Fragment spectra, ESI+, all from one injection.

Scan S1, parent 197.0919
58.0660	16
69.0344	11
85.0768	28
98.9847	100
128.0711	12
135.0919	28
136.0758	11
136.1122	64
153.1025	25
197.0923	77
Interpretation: Ion formula probably C9H13N2O3+. Another ion of the same compound would help confirm this. Elutes at 117 s.

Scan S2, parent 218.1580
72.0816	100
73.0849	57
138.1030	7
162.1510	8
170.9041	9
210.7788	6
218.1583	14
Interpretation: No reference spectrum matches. No confident formula. Fragments with one fitting formula: 72.0816 C4H10N+. Elutes at 230 s.

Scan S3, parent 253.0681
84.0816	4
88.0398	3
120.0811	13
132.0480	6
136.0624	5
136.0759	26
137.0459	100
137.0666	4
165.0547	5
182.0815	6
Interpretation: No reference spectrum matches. No confident formula. Fragments with one fitting formula: 137.0459 C5H5N4O+, 136.0624 C5H6N5+. Elutes at 152 s.

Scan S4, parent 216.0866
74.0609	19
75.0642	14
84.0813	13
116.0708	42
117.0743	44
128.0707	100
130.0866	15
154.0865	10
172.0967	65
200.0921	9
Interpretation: C9H14NO5+; most likely C9H13NO5 as [M+H]+. No structure assigned. Likely class: Carboxylic acids and derivatives. Estimated probability 0.88. Elutes at 144 s.
Assigned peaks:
172.0967 = C8H14NO3+
154.0865 = C8H12NO2+
130.0866 = C6H12NO2+
128.0707 = C6H10NO2+
116.0708 = C5H10NO2+
84.0813 = C5H10N+
74.0609 = C3H8NO+

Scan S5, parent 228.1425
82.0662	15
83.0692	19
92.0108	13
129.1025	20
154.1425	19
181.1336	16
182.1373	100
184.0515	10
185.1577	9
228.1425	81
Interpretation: Ion formula C11H19N2O3+; adduct and structure open. The selected precursor is its M+1 isotope peak. Elutes at 377 s.

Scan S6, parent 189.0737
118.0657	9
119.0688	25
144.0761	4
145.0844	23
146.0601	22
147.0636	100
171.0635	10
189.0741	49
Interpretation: Likely siloxane background ion. Estimated probability 0.95. Elutes at 369 s.

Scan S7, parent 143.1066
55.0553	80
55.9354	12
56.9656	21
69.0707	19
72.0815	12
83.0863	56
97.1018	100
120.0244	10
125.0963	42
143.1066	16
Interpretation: [M+H]+ of C8H14O2; a weak lead is gamma-Octanolactone, CCCCC1CCC(=O)O1 or something close to it. Estimated probability 0.66. Elutes at 191 s.
Candidates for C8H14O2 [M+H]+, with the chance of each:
49% gamma-Octanolactone, CCCCC1CCC(=O)O1
17% CCCC1CCCC(=O)O1
34% something else
Assigned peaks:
143.1066 = C8H15O2+ (precursor)
125.0963 = C8H13O+
97.1018 = C7H13+
83.0863 = C6H11+
69.0707 = C5H9+
55.0553 = C4H7+

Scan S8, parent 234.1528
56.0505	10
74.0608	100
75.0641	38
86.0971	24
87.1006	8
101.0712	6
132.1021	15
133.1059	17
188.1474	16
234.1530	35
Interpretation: [M+H]+ of C10H20N2O4; a weak lead is Ile-Thr, CCC(C)C(N)C(=O)NC(C(=O)O)C(C)O or something close to it. The selected precursor is its M+1 isotope peak. Estimated probability 0.50. Elutes at 309 s.

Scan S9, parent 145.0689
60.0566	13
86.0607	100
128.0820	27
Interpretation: Ion formula probably C6H10NO3+. The selected precursor is its M+1 isotope peak. Estimated probability 0.82. Elutes at 122 s.

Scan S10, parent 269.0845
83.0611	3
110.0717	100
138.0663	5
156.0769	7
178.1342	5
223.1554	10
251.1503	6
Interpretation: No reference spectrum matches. No confident formula. Fragments with one fitting formula: 156.0769 C6H10N3O2+, 110.0717 C5H8N3+. Possible markers: 110.0717 (histidine immonium). Elutes at 148 s.

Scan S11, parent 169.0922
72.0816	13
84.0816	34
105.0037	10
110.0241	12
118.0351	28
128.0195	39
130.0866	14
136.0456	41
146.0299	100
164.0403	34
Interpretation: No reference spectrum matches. No confident formula. Elutes at 102 s.

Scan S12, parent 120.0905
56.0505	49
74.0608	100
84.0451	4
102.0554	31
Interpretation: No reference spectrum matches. No confident formula. Fragments with one fitting formula: 74.0608 C3H8NO+. Elutes at 119 s.

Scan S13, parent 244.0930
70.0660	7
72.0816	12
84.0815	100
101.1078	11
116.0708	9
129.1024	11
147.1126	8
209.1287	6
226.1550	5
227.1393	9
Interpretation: Ion formula probably C9H14N3O5+. Another ion of the same compound would help confirm this. Estimated probability 0.84. Elutes at 117 s.
Assigned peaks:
129.1024 = C6H13N2O+
116.0708 = C5H10NO2+
84.0815 = C5H10N+
72.0816 = C4H10N+
70.0660 = C4H8N+

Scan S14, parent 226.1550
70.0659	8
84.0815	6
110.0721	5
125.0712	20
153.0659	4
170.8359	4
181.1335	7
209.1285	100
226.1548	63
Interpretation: C11H20N3O2+; most likely C11H19N3O2 as [M+H]+. No structure assigned. Estimated probability 0.81. Elutes at 180 s.
Candidates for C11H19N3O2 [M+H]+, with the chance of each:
30% NCCCCC1NC(=O)C2CCCN2C1=O
70% something else
Assigned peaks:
226.1548 = C11H20N3O2+ (precursor)
209.1285 = C11H17N2O2+
181.1335 = C10H17N2O+
125.0712 = C6H9N2O+
110.0721 = C5H8N3+
84.0815 = C5H10N+
70.0659 = C4H8N+

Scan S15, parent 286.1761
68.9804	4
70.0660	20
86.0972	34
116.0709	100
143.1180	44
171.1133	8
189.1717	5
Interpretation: [M+H]+ of C13H23N3O4; a weak lead is Ala-Val-Pro, CC(N)C(=O)NC(C(=O)N1CCCC1C(=O)O)C(C)C or something close to it. Estimated probability 0.50. Elutes at 451 s.
Candidates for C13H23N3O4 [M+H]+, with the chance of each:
50% Ala-Val-Pro, CC(N)C(=O)NC(C(=O)N1CCCC1C(=O)O)C(C)C
4% Val-Ala-Pro, CC(NC(=O)C(N)C(C)C)C(=O)N1CCCC1C(=O)O
4% CC(C)CC(N)C(=O)NCC(=O)N1CCCC1C(=O)O
42% something else
Assigned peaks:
171.1133 = C8H15N2O2+
143.1180 = C7H15N2O+
116.0709 = C5H10NO2+
86.0972 = C5H12N+
70.0660 = C4H8N+

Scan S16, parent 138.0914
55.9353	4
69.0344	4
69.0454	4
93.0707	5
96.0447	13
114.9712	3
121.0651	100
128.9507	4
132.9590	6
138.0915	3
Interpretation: [M+H]+ of C8H11NO; best candidate, uncertain: Tyramine, NCCc1ccc(O)cc1. Estimated probability 0.59. Elutes at 195 s.
Candidates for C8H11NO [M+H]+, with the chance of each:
59% Tyramine, NCCc1ccc(O)cc1
4% m-Tyramine, NCCc1cccc(O)c1
37% something else
Assigned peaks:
138.0915 = C8H12NO+ (precursor)
121.0651 = C8H9O+
96.0447 = C5H6NO+
93.0707 = C7H9+

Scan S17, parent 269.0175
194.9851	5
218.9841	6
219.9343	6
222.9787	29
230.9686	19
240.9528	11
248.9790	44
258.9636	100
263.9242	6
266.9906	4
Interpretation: Likely inorganic or metal-containing ion. Estimated probability 0.65. Elutes at 103 s.

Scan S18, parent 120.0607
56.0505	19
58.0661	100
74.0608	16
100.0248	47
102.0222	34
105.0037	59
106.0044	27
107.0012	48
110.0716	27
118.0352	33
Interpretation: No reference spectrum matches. No confident formula. Elutes at 106 s.

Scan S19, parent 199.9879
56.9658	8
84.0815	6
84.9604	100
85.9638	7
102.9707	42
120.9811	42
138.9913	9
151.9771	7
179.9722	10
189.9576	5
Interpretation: Likely inorganic or metal-containing ion. Estimated probability 0.65. Elutes at 108 s.

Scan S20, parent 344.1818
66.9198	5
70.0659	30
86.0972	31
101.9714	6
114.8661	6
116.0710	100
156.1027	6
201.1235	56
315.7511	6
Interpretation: [M+H]+ of C15H25N3O6; a weak lead is Asp-Ile-Pro, CCC(C)C(NC(=O)C(N)CC(=O)O)C(=O)N1CCCC1C(=O)O or something close to it. Estimated probability 0.57. Elutes at 452 s.
Candidates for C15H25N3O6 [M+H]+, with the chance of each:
57% Asp-Ile-Pro, CCC(C)C(NC(=O)C(N)CC(=O)O)C(=O)N1CCCC1C(=O)O
5% Asp-Leu-Pro, CC(C)CC(NC(=O)C(N)CC(=O)O)C(=O)N1CCCC1C(=O)O
38% something else
Assigned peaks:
201.1235 = C9H17N2O3+
156.1027 = C8H14NO2+
116.0710 = C5H10NO2+
86.0972 = C5H12N+
70.0659 = C4H8N+

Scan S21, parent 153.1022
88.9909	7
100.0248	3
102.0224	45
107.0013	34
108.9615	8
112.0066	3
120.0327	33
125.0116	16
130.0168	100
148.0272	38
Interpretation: Ion formula probably C8H13N2O+. Another ion of the same compound would help confirm this. Much of the strong signal is not assigned to this ion. Elutes at 101 s.

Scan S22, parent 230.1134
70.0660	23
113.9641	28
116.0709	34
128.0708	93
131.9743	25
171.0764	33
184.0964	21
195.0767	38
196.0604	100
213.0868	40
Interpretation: C9H16N3O4+; most likely C9H15N3O4 as [M+H]+. No structure assigned. Estimated probability 0.94. Elutes at 138 s.
Candidates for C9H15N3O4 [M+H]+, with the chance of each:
36% asparagylproline, NC(=O)CC(N)C(=O)N1CCCC1C(=O)O
64% something else
Assigned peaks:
195.0767 = C9H11N2O3+
171.0764 = C7H11N2O3+
128.0708 = C6H10NO2+
116.0709 = C5H10NO2+
70.0660 = C4H8N+

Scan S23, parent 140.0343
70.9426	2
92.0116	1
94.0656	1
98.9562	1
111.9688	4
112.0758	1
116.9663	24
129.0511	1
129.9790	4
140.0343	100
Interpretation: Ion formula probably C6H6NO3+. Elutes at 228 s.

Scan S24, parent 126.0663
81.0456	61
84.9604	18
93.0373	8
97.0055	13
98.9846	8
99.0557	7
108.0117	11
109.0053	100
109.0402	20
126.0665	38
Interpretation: C5H8N3O+; most likely C5H7N3O as [M+H]+. No structure assigned. Elutes at 116 s.

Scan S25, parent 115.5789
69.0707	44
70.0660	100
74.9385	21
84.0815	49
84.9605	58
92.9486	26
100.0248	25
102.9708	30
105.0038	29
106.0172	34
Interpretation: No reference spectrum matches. No confident formula. Elutes at 101 s.

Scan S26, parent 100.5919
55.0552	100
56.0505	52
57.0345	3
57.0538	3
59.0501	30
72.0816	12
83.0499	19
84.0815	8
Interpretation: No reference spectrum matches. No confident formula. Elutes at 122 s.

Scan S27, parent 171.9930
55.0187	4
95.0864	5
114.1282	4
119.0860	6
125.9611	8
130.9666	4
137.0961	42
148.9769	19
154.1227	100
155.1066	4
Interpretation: Likely inorganic or metal-containing ion. This scan alone may not settle the call. Estimated probability 0.78. Elutes at 398 s.

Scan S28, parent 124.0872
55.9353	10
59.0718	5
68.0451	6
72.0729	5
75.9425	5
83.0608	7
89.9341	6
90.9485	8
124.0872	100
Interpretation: Likely inorganic or metal-containing ion. This scan alone may not settle the call. Estimated probability 0.78. Elutes at 448 s.

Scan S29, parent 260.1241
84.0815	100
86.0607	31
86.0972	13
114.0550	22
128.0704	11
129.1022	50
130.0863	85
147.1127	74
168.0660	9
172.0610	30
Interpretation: C10H18N3O5+; most likely C10H17N3O5 as [M+H]+. No structure assigned. Estimated probability 0.78. Elutes at 132 s.
Assigned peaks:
172.0610 = C7H10NO4+
168.0660 = C8H10NO3+
147.1127 = C6H15N2O2+
130.0863 = C6H12NO2+
129.1022 = C6H13N2O+
128.0704 = C6H10NO2+
114.0550 = C5H8NO2+
86.0972 = C5H12N+
86.0607 = C4H8NO+
84.0815 = C5H10N+

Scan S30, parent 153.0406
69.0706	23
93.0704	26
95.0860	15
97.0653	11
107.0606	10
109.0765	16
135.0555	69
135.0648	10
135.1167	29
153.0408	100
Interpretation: Ion formula probably C5H5N4O2+. This scan alone may not settle the call. Elutes at 144 s.

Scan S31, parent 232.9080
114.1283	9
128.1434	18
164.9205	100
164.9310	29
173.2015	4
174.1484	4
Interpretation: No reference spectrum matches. No confident formula. Elutes at 110 s.

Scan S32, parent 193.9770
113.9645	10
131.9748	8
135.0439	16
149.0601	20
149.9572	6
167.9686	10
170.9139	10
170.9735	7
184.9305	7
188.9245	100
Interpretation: Likely inorganic or metal-containing ion. Estimated probability 0.65. Elutes at 94 s.

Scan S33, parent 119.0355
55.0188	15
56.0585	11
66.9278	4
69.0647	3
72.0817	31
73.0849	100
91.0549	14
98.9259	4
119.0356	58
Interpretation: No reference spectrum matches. No confident formula. Losses from the precursor: CH2O2 + H2O to 55.0188. Elutes at 148 s.

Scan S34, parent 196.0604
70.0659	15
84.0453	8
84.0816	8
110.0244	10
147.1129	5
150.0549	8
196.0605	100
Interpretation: Ion formula C9H10NO4+; adduct and structure open. Possibly formed in the source. Elutes at 141 s.

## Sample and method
Acquired on: Q Exactive
Study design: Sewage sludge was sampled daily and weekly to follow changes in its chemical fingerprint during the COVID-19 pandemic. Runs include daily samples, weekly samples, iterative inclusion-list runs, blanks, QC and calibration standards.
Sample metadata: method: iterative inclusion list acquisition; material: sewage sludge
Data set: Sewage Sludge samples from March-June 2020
